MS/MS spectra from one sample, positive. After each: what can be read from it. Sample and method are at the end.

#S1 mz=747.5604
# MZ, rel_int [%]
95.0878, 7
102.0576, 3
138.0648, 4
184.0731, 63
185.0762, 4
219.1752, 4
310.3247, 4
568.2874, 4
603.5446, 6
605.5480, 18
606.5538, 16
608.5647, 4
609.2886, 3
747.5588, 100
Probably PC 32:2, C40H76NO8P, as [M+NH4]+. Confidence 0.76. RT = 12.1 min.
Peak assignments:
  m/z 184.0731 C5H15NO4P+
  m/z 219.1752 C15H23O+
  m/z 606.5538 C35H77NO4P+ (loss of C5H3NO4)
  m/z 608.5647 C38H74NO4+ (loss of C2H6NO4P)
  m/z 747.5588 C40H80N2O8P+ (precursor)

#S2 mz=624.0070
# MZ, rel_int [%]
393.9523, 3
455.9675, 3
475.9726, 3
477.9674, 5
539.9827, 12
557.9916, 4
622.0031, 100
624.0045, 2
Likely inorganic or metal-containing ion. Confidence 0.80. RT = 11.8 min

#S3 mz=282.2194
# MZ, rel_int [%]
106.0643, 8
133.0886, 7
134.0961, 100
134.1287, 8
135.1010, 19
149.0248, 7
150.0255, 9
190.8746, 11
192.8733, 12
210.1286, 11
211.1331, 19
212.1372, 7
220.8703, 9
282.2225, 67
Likely formula C20H27N ([M+H]+, ion C20H28N+). A better scan would help confirm this. Confidence 0.89. RT = 11.4 min.
Structure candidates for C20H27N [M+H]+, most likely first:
  DBDPA, CC(C)(C)c1ccc(Nc2ccc(C(C)(C)C)cc2)cc1 0.35
  N-phenyl-4-(2,4,4-trimethylpentan-2-yl)aniline, CC(C)(C)CC(C)(C)c1ccc(Nc2ccccc2)cc1 0.11
  none of these 0.54
Peak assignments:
  m/z 106.0643 C7H8N+ (loss of C13H20)
  m/z 134.0961 C9H12N+ (loss of C11H16)
  m/z 210.1286 C15H16N+ (loss of C5H12)
  m/z 282.2225 C20H28N+ (precursor)

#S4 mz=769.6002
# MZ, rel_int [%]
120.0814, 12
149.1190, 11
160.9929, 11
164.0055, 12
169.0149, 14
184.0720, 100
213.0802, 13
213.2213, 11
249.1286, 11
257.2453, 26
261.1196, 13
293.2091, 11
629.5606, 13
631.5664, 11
Unknown. RT = 12.0 min

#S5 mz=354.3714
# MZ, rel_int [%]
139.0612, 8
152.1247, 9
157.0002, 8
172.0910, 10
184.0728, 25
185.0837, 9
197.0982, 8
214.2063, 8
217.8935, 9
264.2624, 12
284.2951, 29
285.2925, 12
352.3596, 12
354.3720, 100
No annotation. RT = 12.9 min

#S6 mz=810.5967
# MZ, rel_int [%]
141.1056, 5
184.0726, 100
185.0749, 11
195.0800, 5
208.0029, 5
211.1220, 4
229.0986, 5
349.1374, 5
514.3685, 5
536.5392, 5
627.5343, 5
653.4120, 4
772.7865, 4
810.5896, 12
Likely formula C46H84NO8P ([M+H]+, ion C46H85NO8P+). Confidence 0.80. RT = 12.0 min.
Peak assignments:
  m/z 184.0726 C5H15NO4P+
  m/z 195.0800 C14H11O+
  m/z 229.0986 C11H18O3P+
  m/z 514.3685 C28H53NO5P+
  m/z 536.5392 C35H70NO2+
  m/z 627.5343 C41H71O4+ (loss of C5H14NO4P)

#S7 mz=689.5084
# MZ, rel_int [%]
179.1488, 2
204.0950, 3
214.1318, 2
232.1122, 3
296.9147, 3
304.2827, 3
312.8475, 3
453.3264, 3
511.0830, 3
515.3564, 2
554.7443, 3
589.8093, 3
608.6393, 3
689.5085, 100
Tentative composition C38H74O8P+. Another ion of the same compound would help confirm this. RT = 11.8 min

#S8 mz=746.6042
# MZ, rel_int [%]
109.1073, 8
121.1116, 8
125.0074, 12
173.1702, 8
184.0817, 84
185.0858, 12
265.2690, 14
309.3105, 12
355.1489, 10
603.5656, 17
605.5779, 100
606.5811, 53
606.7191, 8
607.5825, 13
Tentative composition C42H85NO7P+. Confidence 0.79. RT = 12.4 min.
Peak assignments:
  m/z 606.5811 C39H76NO3+ (loss of C3H9O4P)

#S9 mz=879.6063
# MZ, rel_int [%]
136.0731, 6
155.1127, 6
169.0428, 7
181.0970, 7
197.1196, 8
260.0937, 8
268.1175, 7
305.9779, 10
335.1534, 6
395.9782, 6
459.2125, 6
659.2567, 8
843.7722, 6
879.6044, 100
Tentative composition C48H89NaO10P+. Another ion of the same compound would help confirm this. RT = 11.8 min

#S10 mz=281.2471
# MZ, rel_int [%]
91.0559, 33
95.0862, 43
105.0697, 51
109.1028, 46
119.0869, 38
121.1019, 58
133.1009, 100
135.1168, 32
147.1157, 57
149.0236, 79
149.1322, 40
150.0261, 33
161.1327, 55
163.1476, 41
A weak lead: FA 18:2, C18H32O2, [M+H]+. Confidence 0.52. RT = 11.0 min.
Peak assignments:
  m/z 95.0862 C7H11+ (loss of C11H22O2)
  m/z 105.0697 C8H9+ (loss of C10H24O2)
  m/z 119.0869 C9H11+ (loss of C9H22O2)
  m/z 121.1019 C9H13+ (loss of C9H20O2)
  m/z 133.1009 C10H13+ (loss of C8H20O2)
  m/z 135.1168 C10H15+ (loss of C8H18O2)
  m/z 147.1157 C11H15+ (loss of C7H18O2)
  m/z 149.1322 C11H17+ (loss of C7H16O2)
  m/z 163.1476 C12H19+ (loss of C6H14O2)

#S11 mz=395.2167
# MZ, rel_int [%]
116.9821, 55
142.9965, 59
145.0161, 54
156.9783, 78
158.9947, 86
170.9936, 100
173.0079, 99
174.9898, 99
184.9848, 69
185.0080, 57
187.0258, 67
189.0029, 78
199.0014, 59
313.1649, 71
By mass alone: 142.9965 C5H3O5+. RT = 11.3 min

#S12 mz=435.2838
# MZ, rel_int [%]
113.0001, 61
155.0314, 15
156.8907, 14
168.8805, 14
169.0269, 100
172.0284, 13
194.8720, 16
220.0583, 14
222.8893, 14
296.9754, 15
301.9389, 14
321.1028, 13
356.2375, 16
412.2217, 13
No confident match or formula. RT = 10.6 min

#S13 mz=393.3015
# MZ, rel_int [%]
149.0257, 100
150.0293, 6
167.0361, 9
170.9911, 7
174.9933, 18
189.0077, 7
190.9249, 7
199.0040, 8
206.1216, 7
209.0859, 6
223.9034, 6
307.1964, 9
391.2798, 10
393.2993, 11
No annotation. RT = 12.8 min

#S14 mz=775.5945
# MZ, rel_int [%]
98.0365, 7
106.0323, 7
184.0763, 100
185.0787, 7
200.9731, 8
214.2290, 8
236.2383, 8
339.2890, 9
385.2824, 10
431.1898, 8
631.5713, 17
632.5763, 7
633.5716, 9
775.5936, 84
Probably PC 34:2, C42H80NO8P, as [M+NH4]+. Confidence 0.89. RT = 12.8 min.
Peak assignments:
  m/z 184.0763 C12H10NO+
  m/z 236.2383 C16H30N+
  m/z 339.2890 C21H39O3+
  m/z 775.5936 C42H84N2O8P+ (precursor)

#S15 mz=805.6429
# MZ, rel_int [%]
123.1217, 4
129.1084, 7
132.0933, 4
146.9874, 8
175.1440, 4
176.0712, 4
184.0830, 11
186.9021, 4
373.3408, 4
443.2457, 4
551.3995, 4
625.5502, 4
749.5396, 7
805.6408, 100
Tentative composition C44H90N2O8P+. Another ion of the same compound would help confirm this. RT = 12.4 min

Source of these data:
Species: Homo sapiens
Acquired on: maXis
Preparation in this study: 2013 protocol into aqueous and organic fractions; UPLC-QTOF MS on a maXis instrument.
Material: gastrointestinal mucosal biopsy or stool
Method: aqueous extract, maXis
Project: Human dataset
